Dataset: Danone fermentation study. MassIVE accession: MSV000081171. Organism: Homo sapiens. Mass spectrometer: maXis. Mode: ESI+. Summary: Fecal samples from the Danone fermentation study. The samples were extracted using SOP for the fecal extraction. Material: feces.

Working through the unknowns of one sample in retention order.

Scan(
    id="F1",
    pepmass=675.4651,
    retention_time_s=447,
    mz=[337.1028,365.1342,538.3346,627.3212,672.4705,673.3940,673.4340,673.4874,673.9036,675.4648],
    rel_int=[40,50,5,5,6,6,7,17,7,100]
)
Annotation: Ion formula C34H68NaO11+; adduct and structure open. Another ion of the same compound would help confirm this.

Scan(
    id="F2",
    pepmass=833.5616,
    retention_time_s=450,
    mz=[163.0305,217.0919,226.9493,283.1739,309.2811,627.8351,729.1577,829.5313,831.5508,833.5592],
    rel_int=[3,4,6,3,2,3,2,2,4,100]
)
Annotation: Best ion formula, uncertain: C42H82NaO14+. Another ion of the same compound would help confirm this.

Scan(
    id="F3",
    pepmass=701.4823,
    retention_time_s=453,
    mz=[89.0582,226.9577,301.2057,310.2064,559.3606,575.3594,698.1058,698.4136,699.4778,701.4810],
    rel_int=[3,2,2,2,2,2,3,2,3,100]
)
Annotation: Best ion formula, uncertain: C36H70NaO11+. A better scan would help confirm this.

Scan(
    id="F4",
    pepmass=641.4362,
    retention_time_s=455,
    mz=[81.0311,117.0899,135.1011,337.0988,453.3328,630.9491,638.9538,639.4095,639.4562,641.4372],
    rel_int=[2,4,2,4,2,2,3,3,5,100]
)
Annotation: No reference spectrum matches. No confident formula. Small ions: 135.1011 C6H15O3+.

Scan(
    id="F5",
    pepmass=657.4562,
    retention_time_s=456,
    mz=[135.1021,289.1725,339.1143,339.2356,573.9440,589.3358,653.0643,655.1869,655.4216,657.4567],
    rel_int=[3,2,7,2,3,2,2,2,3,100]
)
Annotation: Best ion formula, uncertain: C34H66NaO10+. Another ion of the same compound would help confirm this.

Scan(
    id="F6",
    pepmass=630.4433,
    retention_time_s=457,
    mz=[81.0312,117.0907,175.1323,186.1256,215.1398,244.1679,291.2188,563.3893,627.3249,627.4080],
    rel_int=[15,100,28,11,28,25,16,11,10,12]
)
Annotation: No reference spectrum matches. No confident formula.

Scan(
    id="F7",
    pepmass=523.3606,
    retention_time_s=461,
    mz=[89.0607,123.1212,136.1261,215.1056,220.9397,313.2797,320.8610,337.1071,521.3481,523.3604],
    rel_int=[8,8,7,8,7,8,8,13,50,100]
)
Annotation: Best ion formula, uncertain: C30H51O7+. A better scan would help confirm this.

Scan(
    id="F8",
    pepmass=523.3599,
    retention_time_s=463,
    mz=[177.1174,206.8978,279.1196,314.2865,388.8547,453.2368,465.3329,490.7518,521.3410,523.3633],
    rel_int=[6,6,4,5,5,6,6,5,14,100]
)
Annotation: Best ion formula, uncertain: C30H51O7+. A better scan would help confirm this.

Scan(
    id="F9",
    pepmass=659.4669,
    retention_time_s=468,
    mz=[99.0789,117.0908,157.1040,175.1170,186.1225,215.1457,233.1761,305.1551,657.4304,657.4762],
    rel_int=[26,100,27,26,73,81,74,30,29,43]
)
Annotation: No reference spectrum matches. No confident formula. Small ions: 117.0908 C6H13O2+.

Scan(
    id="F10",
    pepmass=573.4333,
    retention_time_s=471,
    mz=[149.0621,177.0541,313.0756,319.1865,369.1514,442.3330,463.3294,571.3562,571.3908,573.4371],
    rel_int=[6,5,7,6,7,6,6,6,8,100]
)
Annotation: Best ion formula, uncertain: C32H61O8+. A better scan would help confirm this.

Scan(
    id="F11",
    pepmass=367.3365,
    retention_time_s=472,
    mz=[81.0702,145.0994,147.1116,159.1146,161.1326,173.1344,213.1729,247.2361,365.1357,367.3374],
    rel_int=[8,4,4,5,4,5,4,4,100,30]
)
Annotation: Ion formula C27H43+; adduct and structure open. A better scan would help confirm this. Some main peaks are unassigned, so the spectrum may be mixed.

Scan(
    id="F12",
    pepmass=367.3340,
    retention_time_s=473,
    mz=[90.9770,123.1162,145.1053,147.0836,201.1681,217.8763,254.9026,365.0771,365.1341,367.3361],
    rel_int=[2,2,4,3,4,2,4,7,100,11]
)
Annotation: Ion formula C27H43+; adduct and structure open. A better scan would help confirm this. Some main peaks are unassigned, so the spectrum may be mixed.

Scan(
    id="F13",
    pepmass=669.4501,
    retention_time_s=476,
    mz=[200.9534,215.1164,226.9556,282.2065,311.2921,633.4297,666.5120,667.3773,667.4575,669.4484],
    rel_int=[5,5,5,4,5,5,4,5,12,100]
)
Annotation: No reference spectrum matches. No confident formula. Neutral losses: 2 H2O to 633.4297.

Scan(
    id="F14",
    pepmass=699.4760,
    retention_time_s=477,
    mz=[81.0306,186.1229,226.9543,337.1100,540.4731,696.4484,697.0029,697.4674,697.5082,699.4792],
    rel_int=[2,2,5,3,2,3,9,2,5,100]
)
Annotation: Best ion formula, uncertain: C40H68NaO8+. Another ion of the same compound would help confirm this.

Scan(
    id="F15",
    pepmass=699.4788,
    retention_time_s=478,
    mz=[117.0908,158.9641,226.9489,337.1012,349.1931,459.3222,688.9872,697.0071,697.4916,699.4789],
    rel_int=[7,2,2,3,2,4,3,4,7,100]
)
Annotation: Best ion formula, uncertain: C40H68NaO8+. Another ion of the same compound would help confirm this.
